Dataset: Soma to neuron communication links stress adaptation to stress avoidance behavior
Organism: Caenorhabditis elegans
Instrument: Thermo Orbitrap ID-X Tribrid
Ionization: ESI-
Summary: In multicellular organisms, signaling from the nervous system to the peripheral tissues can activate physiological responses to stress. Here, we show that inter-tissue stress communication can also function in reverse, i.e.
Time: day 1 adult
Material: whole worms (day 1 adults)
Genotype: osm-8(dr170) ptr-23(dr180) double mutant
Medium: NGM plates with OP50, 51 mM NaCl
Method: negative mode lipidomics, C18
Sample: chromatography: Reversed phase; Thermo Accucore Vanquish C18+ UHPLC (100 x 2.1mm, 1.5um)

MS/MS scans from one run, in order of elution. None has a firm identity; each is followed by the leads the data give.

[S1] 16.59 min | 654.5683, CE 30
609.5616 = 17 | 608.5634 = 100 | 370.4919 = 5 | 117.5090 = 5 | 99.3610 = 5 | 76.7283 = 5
The ion is C39H76NO6-.
Fragment ions: 608.5634 C38H74NO4- (loss of CH2O2)

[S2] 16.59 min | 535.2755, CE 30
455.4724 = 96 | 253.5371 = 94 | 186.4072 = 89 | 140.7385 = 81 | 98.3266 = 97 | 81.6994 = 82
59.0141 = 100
The ion is C25H43O12-. Another ion of the same compound would help confirm this. Much of the strong signal is not assigned to this ion.

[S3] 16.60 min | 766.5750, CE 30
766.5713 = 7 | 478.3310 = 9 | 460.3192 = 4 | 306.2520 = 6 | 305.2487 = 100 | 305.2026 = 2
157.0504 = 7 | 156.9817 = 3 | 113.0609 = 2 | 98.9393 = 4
Ion C44H81NO7P-, likely [M-H]- of C44H82NO7P; structure open. Likely class: Glycerophospholipids.
Fragment ions: 766.5713 precursor | 478.3310 C24H49NO6P- | 460.3192 C24H47NO5P- | 305.2487 C20H33O2- | 157.0504 C7H9O4-

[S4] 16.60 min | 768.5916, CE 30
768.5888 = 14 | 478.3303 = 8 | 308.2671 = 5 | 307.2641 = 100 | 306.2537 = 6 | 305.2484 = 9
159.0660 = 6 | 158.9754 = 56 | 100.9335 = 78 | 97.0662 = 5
Ion C44H83NO7P-, likely [M-H]- of C44H84NO7P; structure open. Much of the strong signal is not assigned to this ion. The spectrum may be mixed.

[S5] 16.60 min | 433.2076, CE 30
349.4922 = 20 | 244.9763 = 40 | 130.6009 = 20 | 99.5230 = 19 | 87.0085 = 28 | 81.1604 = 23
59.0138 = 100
Tentative composition C20H33O10-. This scan alone may not settle the call.
Fragment ions: 87.0085 C3H3O3- | 59.0138 C2H3O2-

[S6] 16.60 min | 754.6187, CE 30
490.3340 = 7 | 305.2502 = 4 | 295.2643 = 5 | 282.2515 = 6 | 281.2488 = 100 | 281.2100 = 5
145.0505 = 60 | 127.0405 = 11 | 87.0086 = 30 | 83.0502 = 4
Tentatively the lipid HexCer 38:1;O2 (C44H85NO8, [M-H]-). This spectrum alone may not be enough to confirm it.
Fragment ions: 295.2643 C19H35O2- | 281.2488 C18H33O2- | 145.0505 C6H9O4- | 127.0405 C6H7O3- | 87.0086 C3H3O3- | 83.0502 C5H7O-

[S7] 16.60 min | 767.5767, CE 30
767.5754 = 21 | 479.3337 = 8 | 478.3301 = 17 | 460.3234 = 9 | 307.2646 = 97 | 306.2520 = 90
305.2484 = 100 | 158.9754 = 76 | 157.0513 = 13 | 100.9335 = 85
Tentative composition C44H81NO7P-. The selected precursor is its M+1 isotope peak.

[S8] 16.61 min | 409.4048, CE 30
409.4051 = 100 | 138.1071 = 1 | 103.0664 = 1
The ion is C27H53O2-. This scan alone may not settle the call.

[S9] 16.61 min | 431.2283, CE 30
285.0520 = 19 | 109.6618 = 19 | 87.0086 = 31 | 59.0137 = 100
The ion is C21H35O9-. This scan alone may not settle the call.
Fragment ions: 87.0086 C3H3O3- | 59.0137 C2H3O2-

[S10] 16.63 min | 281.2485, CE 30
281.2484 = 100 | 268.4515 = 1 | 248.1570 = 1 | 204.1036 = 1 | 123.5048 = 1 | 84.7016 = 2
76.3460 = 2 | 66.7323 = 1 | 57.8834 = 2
Tentative composition C18H33O2-. This scan alone may not settle the call.

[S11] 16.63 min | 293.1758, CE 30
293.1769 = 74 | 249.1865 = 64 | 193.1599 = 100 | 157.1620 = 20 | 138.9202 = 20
Ion C17H25O4-, likely [M-H]- of C17H26O4; structure open.
Fragment ions: 293.1769 precursor | 249.1865 C16H25O2- (loss of CO2) | 193.1599 C13H21O- (loss of C4H4O3)

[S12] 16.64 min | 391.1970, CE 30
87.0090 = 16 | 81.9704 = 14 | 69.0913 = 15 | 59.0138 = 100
The ion is C18H31O9-. This scan alone may not settle the call.
Fragment ions: 87.0090 C3H3O3- | 59.0138 C2H3O2-

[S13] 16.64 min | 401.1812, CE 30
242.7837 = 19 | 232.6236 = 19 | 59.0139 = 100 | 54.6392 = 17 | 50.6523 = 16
Tentative composition C19H29O9-. The spectrum may be mixed.
Fragment ions: 59.0139 C2H3O2-

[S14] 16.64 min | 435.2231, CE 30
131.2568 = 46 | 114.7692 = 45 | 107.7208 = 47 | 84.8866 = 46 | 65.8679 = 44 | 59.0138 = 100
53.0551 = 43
Tentative composition C20H35O10-. Much of the strong signal is not assigned to this ion.

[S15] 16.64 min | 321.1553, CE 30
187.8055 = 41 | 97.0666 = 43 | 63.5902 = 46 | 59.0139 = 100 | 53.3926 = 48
The ion is C14H25O8-.
Fragment ions: 97.0666 C6H9O- | 59.0139 C2H3O2-

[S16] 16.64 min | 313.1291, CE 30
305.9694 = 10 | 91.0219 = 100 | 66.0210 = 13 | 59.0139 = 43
The ion is C15H21O7-. Another ion of the same compound would help confirm this. Much of the strong signal is not assigned to this ion. The spectrum may be mixed.

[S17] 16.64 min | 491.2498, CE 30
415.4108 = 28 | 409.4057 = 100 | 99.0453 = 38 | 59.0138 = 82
Tentative composition C23H39O11-. Another ion of the same compound would help confirm this.

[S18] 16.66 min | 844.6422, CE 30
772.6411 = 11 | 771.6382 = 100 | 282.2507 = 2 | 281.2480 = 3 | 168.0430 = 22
Tentative composition C47H91NO9P-.

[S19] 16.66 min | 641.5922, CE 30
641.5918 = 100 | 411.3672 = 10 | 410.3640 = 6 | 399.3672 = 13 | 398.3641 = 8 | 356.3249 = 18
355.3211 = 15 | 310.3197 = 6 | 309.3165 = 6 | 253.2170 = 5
The ion is C39H78NO5-. The selected precursor is its M+1 isotope peak.

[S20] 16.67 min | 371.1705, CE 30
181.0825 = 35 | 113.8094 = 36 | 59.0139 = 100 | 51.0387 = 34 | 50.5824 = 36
Tentative composition C18H27O8-. Much of the strong signal is not assigned to this ion. The spectrum may be mixed.

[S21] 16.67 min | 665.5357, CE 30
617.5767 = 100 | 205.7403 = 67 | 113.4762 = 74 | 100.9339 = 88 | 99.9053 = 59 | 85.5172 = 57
Reads as inorganic or metal-containing ion. This scan alone may not settle the call.

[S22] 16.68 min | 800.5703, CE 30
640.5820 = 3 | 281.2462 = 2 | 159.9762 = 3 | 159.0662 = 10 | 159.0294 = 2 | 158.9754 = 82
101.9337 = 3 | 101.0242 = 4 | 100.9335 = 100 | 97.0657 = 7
No confident match or formula.

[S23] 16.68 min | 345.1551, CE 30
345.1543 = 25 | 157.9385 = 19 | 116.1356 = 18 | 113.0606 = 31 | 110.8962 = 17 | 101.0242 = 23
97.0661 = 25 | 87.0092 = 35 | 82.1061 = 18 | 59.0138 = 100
Tentative composition C16H25O8-.
Fragment ions: 345.1543 precursor | 113.0606 C6H9O2- | 101.0242 C4H5O3- | 97.0661 C6H9O- | 87.0092 C3H3O3- | 59.0138 C2H3O2-

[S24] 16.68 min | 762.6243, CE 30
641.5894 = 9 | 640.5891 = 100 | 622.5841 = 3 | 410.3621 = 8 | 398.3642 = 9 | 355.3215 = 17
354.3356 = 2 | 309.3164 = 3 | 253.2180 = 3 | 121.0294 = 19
Tentative composition C46H84NO7-.
Fragment ions: 641.5894 C43H77O3- (loss of C3H7NO4) | 640.5891 C39H78NO5- (loss of C7H6O2) | 398.3642 C24H48NO3- | 355.3215 C22H43O3- | 121.0294 C7H5O2-

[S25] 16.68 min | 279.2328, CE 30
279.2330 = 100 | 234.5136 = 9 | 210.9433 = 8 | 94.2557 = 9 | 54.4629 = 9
The ion is C18H31O2-. Possibly formed in the source.

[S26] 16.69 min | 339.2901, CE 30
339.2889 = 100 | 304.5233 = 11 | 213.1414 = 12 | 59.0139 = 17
Tentative composition C21H39O3-. This scan alone may not settle the call. The spectrum may be mixed.

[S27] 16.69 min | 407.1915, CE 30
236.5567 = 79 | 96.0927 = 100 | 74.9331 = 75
Tentative composition C18H31O10-. This scan alone may not settle the call. Much of the strong signal is not assigned to this ion.

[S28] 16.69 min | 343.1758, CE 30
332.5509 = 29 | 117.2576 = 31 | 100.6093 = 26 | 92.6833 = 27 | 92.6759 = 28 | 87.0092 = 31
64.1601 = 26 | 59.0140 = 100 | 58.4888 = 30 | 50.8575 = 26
The ion is C17H27O7-. Much of the strong signal is not assigned to this ion. The spectrum may be mixed.

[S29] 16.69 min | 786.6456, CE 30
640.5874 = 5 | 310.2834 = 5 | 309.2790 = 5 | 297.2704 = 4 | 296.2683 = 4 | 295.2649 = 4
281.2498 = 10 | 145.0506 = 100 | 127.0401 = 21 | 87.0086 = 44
Tentative composition C45H88NO9-. Another ion of the same compound would help confirm this.
Fragment ions: 640.5874 C39H78NO5- (loss of C6H10O4) | 309.2790 C20H37O2- | 295.2649 C19H35O2- | 145.0506 C6H9O4- | 127.0401 C6H7O3- | 87.0086 C3H3O3-

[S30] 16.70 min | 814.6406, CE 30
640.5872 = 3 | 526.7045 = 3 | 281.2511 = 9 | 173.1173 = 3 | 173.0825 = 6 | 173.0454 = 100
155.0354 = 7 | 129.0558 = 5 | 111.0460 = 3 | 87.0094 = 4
No confident match or formula.
